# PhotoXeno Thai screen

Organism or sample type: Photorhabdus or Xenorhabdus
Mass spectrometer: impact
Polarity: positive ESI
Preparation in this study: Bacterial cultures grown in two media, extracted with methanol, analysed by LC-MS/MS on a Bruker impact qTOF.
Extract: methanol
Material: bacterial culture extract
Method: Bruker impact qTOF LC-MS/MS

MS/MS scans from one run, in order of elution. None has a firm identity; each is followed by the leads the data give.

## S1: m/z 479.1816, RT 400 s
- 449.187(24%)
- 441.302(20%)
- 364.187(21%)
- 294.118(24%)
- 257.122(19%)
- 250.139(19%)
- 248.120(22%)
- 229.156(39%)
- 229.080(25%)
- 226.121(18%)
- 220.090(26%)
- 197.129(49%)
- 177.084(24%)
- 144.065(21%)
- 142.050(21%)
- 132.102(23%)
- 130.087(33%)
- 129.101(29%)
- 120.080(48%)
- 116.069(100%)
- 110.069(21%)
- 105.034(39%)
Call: Fragments with one fitting formula: 116.069 C5H10NO2+. Formula: undetermined. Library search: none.

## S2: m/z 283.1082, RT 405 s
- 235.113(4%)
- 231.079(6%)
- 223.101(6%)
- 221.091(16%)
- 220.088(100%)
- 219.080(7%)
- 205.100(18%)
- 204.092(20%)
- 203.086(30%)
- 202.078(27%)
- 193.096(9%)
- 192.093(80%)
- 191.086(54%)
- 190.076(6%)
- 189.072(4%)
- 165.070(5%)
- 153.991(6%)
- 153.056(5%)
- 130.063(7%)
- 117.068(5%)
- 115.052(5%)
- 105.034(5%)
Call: Likely calcium adduct ion: CaC12H21NO4+.

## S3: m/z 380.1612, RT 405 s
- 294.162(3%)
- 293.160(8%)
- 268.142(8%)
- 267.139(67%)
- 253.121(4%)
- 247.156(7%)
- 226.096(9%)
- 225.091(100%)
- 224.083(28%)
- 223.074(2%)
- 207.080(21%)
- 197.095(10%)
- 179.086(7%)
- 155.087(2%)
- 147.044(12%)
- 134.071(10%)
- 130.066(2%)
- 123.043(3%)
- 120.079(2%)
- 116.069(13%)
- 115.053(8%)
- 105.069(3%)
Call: Fragments with one fitting formula: 116.069 C5H10NO2+. Ranked ion formulas (unconfirmed): C18H26N3O4S+ (100% of fragment height). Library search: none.
